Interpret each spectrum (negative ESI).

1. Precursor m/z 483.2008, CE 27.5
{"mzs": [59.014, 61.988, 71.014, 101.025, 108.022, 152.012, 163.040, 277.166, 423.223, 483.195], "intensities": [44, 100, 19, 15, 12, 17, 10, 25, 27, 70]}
Fragments with one fitting formula: 101.025 C4H5O3-, 71.014 C3H3O2-, 59.014 C2H3O2-.

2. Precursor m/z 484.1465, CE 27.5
{"mzs": [59.014, 71.014, 101.025, 113.025, 116.051, 160.041, 177.019, 178.023, 304.083, 484.147], "intensities": [12, 18, 20, 10, 100, 90, 22, 13, 22, 40], "label": ["C2H3O2-", "C3H3O2-", "C4H5O3-", "C5H5O3-", "C8H6N-", "C9H6NO2-", "C9H5O4-", "", "C15H14NO6- (C6H12O6 lost)", "C21H26NO12- (precursor)"]}
Ion C21H26NO12-, likely [M-H]- of C21H27NO12; structure open.
Ranked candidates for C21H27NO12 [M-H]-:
0.18 O=C(OC1OC(CO)C(O)C(O)C1OC1OC(CO)C(O)C(O)C1O)c1c[nH]c2ccccc12
0.15 OCC1OC(OC2C(OC(O)=C3C=Nc4ccccc43)OC(CO)C(O)C2O)C(O)C(O)C1O
0.03 O=C(OC1OC(CO)C(O)C(O)C1OC1OC(CO)C(O)C(O)C1O)C1=CN=C2CC=CC=C12
0.64 other

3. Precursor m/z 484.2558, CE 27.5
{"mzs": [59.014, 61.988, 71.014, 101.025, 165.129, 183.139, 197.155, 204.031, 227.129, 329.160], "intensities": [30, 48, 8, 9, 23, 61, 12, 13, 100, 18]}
Formula candidates: C24H38NO9- (81% of fragment height). If C24H38NO9-: peaks explained: 329.160 C16H25O7-, 227.129 C12H19O4-, 204.031 C10H6NO4-, 197.155 C12H21O2-, 183.139 C11H19O2-, 165.129 C11H17O-, 101.025 C4H5O3-, 71.014 C3H3O2-, 59.014 C2H3O2-.

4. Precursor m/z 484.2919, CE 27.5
{"mzs": [59.014, 71.014, 113.024, 255.234, 256.236, 279.233, 293.249, 321.244, 351.253, 423.326], "intensities": [19, 18, 9, 15, 32, 100, 22, 20, 10, 11], "label": ["C2H3O2-", "C3H3O2-", "C5H5O3-", "C16H31O2-", "", "C18H31O2-", "C19H33O2- (C6H9NO6 lost)", "C20H33O3- (C5H9NO5 lost)", "", ""]}
Best ion formula, uncertain: C25H42NO8-.

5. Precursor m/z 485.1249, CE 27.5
{"mzs": [61.988, 107.050, 171.082, 181.066, 199.077, 215.073, 243.066, 283.062, 467.114, 485.124], "intensities": [2, 2, 2, 2, 4, 2, 31, 5, 2, 100], "label": ["", "C7H7O-", "C12H11O-", "C13H9O-", "C13H11O2-", "", "C14H11O4-", "C16H11O5-", "C28H19O7- (H2O lost)", "C28H21O8- (precursor)"]}
Best ion formula, uncertain: C28H21O8-.
Ranked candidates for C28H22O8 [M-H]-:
0.24 Oc1cc(O)cc(C=Cc2ccc3c(c2)OC(c2cc(O)cc(O)c2)C(c2cc(O)cc(O)c2)O3)c1
0.13 Oc1cc(O)cc(C=Cc2ccc3c(c2)OC(c2ccc(O)c(O)c2)C(c2ccc(O)c(O)c2)O3)c1
0.12 cassigarol E, Oc1cc(O)cc(C=Cc2ccc3c(c2)OC(c2ccc(O)c(O)c2)C(c2cc(O)cc(O)c2)O3)c1
0.11 scirpusin B, Oc1cc(O)cc(C2c3c(C=Cc4ccc(O)c(O)c4)cc(O)cc3OC2c2ccc(O)c(O)c2)c1
0.10 Maackin, Oc1cc(O)cc(C=Cc2ccc3c(c2)OC(c2cc(O)cc(O)c2)C(c2ccc(O)c(O)c2)O3)c1
0.30 other

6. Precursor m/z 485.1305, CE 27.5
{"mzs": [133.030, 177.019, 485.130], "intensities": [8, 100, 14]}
Formula candidates: C22H21N4O9- (100% of fragment height).

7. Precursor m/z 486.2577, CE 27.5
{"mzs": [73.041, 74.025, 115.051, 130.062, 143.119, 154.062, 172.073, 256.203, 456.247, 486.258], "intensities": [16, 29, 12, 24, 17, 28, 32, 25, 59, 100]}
Mass differences fit CH2O to 456.247. Fragments with one fitting formula: 172.073 C6H10N3O3-, 154.062 C6H8N3O2-, 143.119 C7H15N2O-, 115.051 C4H7N2O2-, 74.025 C2H4NO2-, 73.041 C2H5N2O-. Formula candidates: C21H36N5O8- (97% of fragment height).

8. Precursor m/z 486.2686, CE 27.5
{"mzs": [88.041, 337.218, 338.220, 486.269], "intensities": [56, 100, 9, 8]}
Fragments with one fitting formula: 88.041 C3H6NO2-. Formula candidates: C24H40NO9- (92% of fragment height).

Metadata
Species named by the depositors: Clematis chinensis
Instrument: Q Exactive
Title: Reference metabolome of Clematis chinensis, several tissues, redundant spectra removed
